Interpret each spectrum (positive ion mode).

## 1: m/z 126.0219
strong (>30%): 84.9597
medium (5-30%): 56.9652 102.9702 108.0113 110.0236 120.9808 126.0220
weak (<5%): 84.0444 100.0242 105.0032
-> Best structure, with high confidence: Taurine, NCCS(=O)(=O)O (C2H7NO3S, [M+H]+). Some main peaks are unassigned, so the spectrum may be mixed. RT 30 s.

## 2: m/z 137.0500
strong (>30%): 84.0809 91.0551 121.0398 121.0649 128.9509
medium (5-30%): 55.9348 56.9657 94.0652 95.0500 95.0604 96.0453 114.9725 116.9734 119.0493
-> Low-mass fragments fit 91.0551 C7H7+. Often a marker: 91.0551 (benzyl or tropylium); isomers are possible. Formula: undetermined. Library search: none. RT 41 s.

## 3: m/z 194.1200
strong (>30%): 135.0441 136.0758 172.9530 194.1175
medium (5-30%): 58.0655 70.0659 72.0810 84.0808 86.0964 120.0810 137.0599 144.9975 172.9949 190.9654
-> Low-mass fragments fit 86.0964 C5H12N+, 72.0810 C4H10N+, 70.0659 C4H8N+, 58.0655 C3H8N+. Often a marker: 86.0964 (leucine or isoleucine immonium), 70.0659 (proline immonium); isomers are possible. Formula: undetermined. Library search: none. RT 43 s.

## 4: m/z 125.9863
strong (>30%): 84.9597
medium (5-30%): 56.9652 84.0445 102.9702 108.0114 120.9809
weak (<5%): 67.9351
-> Reads as calcium adduct ion (CaC3H4NO2+). Estimated probability 0.65. RT 48 s.

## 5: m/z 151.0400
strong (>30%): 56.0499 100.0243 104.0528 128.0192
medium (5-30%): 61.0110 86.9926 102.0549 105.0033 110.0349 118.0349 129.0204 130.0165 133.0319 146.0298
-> Low-mass fragments fit 102.0549 C4H8NO2+. Formula: undetermined. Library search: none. RT 29 s.

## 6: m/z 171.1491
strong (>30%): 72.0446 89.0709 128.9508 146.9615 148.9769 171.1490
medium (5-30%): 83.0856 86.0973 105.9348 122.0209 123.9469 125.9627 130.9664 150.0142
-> Ion C9H19N2O+, likely [M+H]+ of C9H18N2O; structure open. RT 49 s.

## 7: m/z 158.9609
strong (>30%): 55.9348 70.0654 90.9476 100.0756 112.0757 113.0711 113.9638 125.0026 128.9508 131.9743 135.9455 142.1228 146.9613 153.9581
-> Reads as iron adduct ion (FeC3H5NO3+). This scan alone may not settle the call. Estimated probability 0.95. RT 36 s.

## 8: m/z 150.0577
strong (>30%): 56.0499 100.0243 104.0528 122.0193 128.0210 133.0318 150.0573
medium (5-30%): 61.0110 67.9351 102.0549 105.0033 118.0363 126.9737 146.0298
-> Ion formula probably C5H12NO2S+. This scan alone may not settle the call. RT 47 s.

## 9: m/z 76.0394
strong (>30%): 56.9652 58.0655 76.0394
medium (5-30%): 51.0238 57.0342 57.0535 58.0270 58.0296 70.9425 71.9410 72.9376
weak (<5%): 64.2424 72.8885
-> Ion formula C2H6NO2+; adduct and structure open. Some main peaks are unassigned, so the spectrum may be mixed. RT 36 s.

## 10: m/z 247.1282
strong (>30%): 86.0964 [C5H12N+]
medium (5-30%): 72.0810 [C4H10N+] 84.0444 [C4H6NO+] 84.0808 [C5H10N+] 87.1006 118.0863 [C5H12NO2+] 129.1023 [C6H13N2O+] 183.1157 200.1282 229.1221
weak (<5%): 70.0654 [C4H8N+] 133.0624 147.0138 189.0245
-> Ion C10H19N2O5+, likely [M+H]+ of C10H18N2O5; structure open. Likely class: Carboxylic acids and derivatives. Estimated probability 0.97. RT 27 s.
Structure candidates for C10H18N2O5 [M+H]+, most likely first: Ile-Asp, CCC(C)C(N)C(=O)NC(CC(=O)O)C(=O)O 0.13; Leu-Asp, CC(C)CC(N)C(=O)NC(CC(=O)O)C(=O)O 0.11; Asp-Ile, CCC(C)C(NC(=O)C(N)CC(=O)O)C(=O)O 0.07; none of these 0.69

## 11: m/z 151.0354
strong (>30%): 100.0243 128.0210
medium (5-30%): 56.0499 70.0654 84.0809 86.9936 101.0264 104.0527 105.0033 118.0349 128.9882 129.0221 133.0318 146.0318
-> Reads as magnesium adduct ion (MgC5H7N2O2+). This scan alone may not settle the call. Estimated probability 0.77. RT 40 s.

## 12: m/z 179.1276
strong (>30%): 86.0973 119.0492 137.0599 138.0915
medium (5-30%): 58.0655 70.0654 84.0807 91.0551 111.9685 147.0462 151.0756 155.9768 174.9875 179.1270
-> Low-mass fragments fit 86.0973 C5H12N+, 84.0807 C5H10N+, 70.0654 C4H8N+, 58.0655 C3H8N+. Often a marker: 86.0973 (leucine or isoleucine immonium), 84.0807 (lysine or pipecolate immonium), 70.0654 (proline immonium); isomers are possible. Formula: undetermined. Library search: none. RT 44 s.

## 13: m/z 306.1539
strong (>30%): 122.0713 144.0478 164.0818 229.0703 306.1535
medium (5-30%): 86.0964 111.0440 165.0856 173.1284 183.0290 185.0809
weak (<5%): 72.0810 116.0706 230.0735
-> Ion formula probably C13H24NO7+. This scan alone may not settle the call. RT 31 s.

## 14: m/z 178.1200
strong (>30%): 119.0492 [C8H7O+] 172.9527 178.1226 [C11H16NO+ (precursor)]
medium (5-30%): 58.0655 [C3H8N+] 70.0653 [C4H8N+] 84.0808 [C5H10N+] 86.0964 [C5H12N+] 88.0215 91.0541 [C7H7+] 147.0444 154.9418 155.9768 174.9850
weak (<5%): 120.0541
-> Ion C11H16NO+, likely [M+H]+ of C11H15NO; structure open. Estimated probability 0.85. RT 46 s.

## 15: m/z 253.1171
strong (>30%): 120.0808 [C8H10N+]
medium (5-30%): 70.0653 [C4H8N+] 84.0808 [C5H10N+] 86.0964 [C5H12N+] 110.0713 121.0841 136.0758 [C8H10NO+] 137.0459 165.0546 [C9H9O3+] 182.0811 [C9H12NO3+] 195.1130 [C10H15N2O2+]
weak (<5%): 72.0810 [C4H10N+] 129.1023 [C6H13N2O+] 253.1174 [C12H17N2O4+ (precursor)]
-> [M+H]+ of C12H16N2O4; a weak lead is H-Phe-Ser-OH, NC(Cc1ccccc1)C(=O)NC(CO)C(=O)O or something close to it. Likely class: Carboxylic acids and derivatives. Estimated probability 0.52. RT 33 s.
Structure candidates for C12H16N2O4 [M+H]+, most likely first: H-Phe-Ser-OH, NC(Cc1ccccc1)C(=O)NC(CO)C(=O)O 0.40; CC(N)C(=O)NC(Cc1ccc(O)cc1)C(=O)O 0.07; none of these 0.53

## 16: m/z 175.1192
strong (>30%): 60.0560 70.0653 [C4H8N+] 113.0709 [C5H9N2O+] 116.0706 [C5H10NO2+] 159.0763 175.1190 [C6H15N4O2+ (precursor)]
medium (5-30%): 84.0444 [C4H6NO+] 114.0550 [C5H8NO2+] 115.0866 [C5H11N2O+] 125.0041 130.0500 130.0992 149.0122 157.0629
-> Likely Arginine, NC(N)=NCCCC(N)C(=O)O (C6H14N4O2, [M+H]+). Likely class: Carboxylic acids and derivatives. Estimated probability 0.88. RT 44 s.
Structure candidates for C6H14N4O2 [M+H]+, most likely first: Arginine, NC(N)=NCCCC(N)C(=O)O 0.88; none of these 0.12

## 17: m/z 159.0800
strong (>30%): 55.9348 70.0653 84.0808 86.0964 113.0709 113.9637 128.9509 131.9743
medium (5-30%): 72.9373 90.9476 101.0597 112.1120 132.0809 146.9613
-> Low-mass fragments fit 112.1120 C7H14N+, 86.0964 C5H12N+, 84.0808 C5H10N+. Often a marker: 86.0964 (leucine or isoleucine immonium), 84.0808 (lysine or pipecolate immonium); isomers are possible. Formula: undetermined. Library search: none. RT 30 s.

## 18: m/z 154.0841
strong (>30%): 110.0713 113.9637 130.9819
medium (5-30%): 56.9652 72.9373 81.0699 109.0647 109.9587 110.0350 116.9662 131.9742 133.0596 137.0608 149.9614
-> Ion formula probably C8H12NO2+. RT 31 s.

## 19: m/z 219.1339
strong (>30%): 60.0448 [C2H6NO+] 86.0964 [C5H12N+] 90.0549 [C3H8NO2+] 132.1020 [C6H14NO2+] 202.1077 [C9H16NO4+]
medium (5-30%): 72.0810 [C4H10N+] 74.0602 [C3H8NO+] 116.0343 [C4H6NO3+] 124.0774 172.9552 173.1285 [C8H17N2O2+] 175.0867 184.0970 [C9H14NO3+] 190.9561
-> [M+H]+ of C9H18N2O4; a weak lead is Serylleucine, CC(C)CC(NC(=O)C(N)CO)C(=O)O or something close to it. Likely class: Carboxylic acids and derivatives. Estimated probability 0.63. RT 48 s.
Structure candidates for C9H18N2O4 [M+H]+, most likely first: Serylleucine, CC(C)CC(NC(=O)C(N)CO)C(=O)O 0.19; Ser-Ile, CCC(C)C(NC(=O)C(N)CO)C(=O)O 0.19; none of these 0.62

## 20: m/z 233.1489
strong (>30%): 74.0602 [C3H8NO+] 86.0964 [C5H12N+] 132.1020 [C6H14NO2+]
medium (5-30%): 56.0499 [C3H6N+] 70.0653 [C4H8N+] 72.0810 [C4H10N+] 84.0445 [C4H6NO+] 84.0808 [C5H10N+] 101.0720 102.0560 134.0813 [C5H12NO3+] 187.1441 [C9H19N2O2+] 215.1386 [C10H19N2O3+] 233.1493 [C10H21N2O4+ (precursor)]
-> Ion C10H21N2O4+, likely [M+H]+ of C10H20N2O4; structure open. Likely class: Carboxylic acids and derivatives. Estimated probability 0.94. RT 35 s.
Structure candidates for C10H20N2O4 [M+H]+, most likely first: Threonylleucine, CC(C)CC(NC(=O)C(N)C(C)O)C(=O)O 0.30; Thr-Ile, CCC(C)C(NC(=O)C(N)C(C)O)C(=O)O 0.10; none of these 0.60

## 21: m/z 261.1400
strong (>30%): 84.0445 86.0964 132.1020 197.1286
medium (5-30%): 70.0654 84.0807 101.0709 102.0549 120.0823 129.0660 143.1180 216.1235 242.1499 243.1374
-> Low-mass fragments fit 143.1180 C7H15N2O+, 132.1020 C6H14NO2+, 129.0660 C5H9N2O2+, 84.0807 C5H10N+, 84.0445 C4H6NO+, 70.0654 C4H8N+. Often a marker: 84.0807 (lysine or pipecolate immonium), 84.0445 (glutamate or glutamine fragment); isomers are possible. Formula: undetermined. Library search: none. RT 45 s.

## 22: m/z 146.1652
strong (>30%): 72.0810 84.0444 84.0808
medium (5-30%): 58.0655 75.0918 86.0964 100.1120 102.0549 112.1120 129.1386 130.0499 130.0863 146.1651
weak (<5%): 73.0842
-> Best structure, with high confidence: spermidine, NCCCCNCCCN (C7H19N3, [M+H]+). Some main peaks are unassigned, so the spectrum may be mixed. RT 47 s.

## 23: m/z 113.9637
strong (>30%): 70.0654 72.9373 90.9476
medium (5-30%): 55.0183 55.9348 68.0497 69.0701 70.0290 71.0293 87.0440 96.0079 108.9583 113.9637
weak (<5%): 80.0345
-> Reads as iron adduct ion (FeC2H4NO+). Estimated probability 0.97. RT 45 s.

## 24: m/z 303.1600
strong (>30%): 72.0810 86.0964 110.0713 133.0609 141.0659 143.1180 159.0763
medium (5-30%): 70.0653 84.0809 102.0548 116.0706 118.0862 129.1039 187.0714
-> Low-mass fragments fit 143.1180 C7H15N2O+, 141.0659 C6H9N2O2+, 118.0862 C5H12NO2+, 116.0706 C5H10NO2+, 102.0548 C4H8NO2+, 86.0964 C5H12N+, 84.0809 C5H10N+, 72.0810 C4H10N+, 70.0653 C4H8N+. Often a marker: 86.0964 (leucine or isoleucine immonium), 84.0809 (lysine or pipecolate immonium), 70.0653 (proline immonium); isomers are possible. Formula: undetermined. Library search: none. RT 30 s.

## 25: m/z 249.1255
strong (>30%): 56.0500 [C3H6N+] 70.0660 [C4H8N+] 72.0810 [C4H10N+] 86.0965 [C5H12N+] 104.0540 126.0220 [C2H8NO3S+]
medium (5-30%): 74.0603 [C3H8NO+] 84.0452 [C4H6NO+] 84.0816 [C5H10N+] 110.0714 116.0722 132.0130 186.1127 [C9H16NO3+] 232.1176
-> [M+H]+ of C10H20N2O3S; a weak lead is met-val, CSCCC(N)C(=O)NC(C(=O)O)C(C)C or something close to it. Likely class: Carboxylic acids and derivatives. Estimated probability 0.57. RT 45 s.
Structure candidates for C10H20N2O3S [M+H]+, most likely first: met-val, CSCCC(N)C(=O)NC(C(=O)O)C(C)C 0.57; none of these 0.43

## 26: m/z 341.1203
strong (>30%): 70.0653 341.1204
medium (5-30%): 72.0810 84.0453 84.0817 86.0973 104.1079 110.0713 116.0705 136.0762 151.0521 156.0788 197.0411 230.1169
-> Low-mass fragments fit 136.0762 C8H10NO+, 116.0705 C5H10NO2+, 104.1079 C5H14NO+, 86.0973 C5H12N+, 84.0453 C4H6NO+, 72.0810 C4H10N+, 70.0653 C4H8N+. Often a marker: 136.0762 (tyrosine immonium), 104.1079 (choline), 86.0973 (leucine or isoleucine immonium); isomers are possible. Formula: undetermined. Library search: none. RT 40 s.

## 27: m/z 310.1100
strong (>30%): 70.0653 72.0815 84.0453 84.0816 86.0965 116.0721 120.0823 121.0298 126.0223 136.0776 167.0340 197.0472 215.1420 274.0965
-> Low-mass fragments fit 86.0965 C5H12N+, 84.0816 C5H10N+, 84.0453 C4H6NO+, 72.0815 C4H10N+, 70.0653 C4H8N+. Often a marker: 86.0965 (leucine or isoleucine immonium), 84.0816 (lysine or pipecolate immonium), 84.0453 (glutamate or glutamine fragment); isomers are possible. Formula: undetermined. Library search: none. RT 46 s.

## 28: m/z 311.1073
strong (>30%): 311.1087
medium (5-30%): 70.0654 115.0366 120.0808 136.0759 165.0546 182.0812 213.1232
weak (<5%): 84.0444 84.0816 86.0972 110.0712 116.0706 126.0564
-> Low-mass fragments fit 136.0759 C8H10NO+, 120.0808 C8H10N+, 116.0706 C5H10NO2+, 86.0972 C5H12N+, 84.0816 C5H10N+, 84.0444 C4H6NO+, 70.0654 C4H8N+. Often a marker: 136.0759 (tyrosine immonium), 120.0808 (phenylalanine immonium), 86.0972 (leucine or isoleucine immonium); isomers are possible. Formula: undetermined. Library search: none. RT 38 s.

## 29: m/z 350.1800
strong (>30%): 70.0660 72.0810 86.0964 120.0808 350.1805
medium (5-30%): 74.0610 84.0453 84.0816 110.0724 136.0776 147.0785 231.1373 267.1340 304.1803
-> Low-mass fragments fit 120.0808 C8H10N+, 86.0964 C5H12N+, 84.0816 C5H10N+, 74.0610 C3H8NO+, 72.0810 C4H10N+, 70.0660 C4H8N+. Often a marker: 120.0808 (phenylalanine immonium), 86.0964 (leucine or isoleucine immonium), 84.0816 (lysine or pipecolate immonium); isomers are possible. Formula: undetermined. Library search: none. RT 42 s.

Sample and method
Source: Mus musculus
MS platform: Q Exactive
Sample metadata: material: feces; method: RPLC positive mode Q Exactive; time: age 12.5 weeks; health: obstructive sleep apnea model; treatment: intermittent hypoxia and hypercapnia; medium: high-fat diet; genotype: Ldlr knockout
Project: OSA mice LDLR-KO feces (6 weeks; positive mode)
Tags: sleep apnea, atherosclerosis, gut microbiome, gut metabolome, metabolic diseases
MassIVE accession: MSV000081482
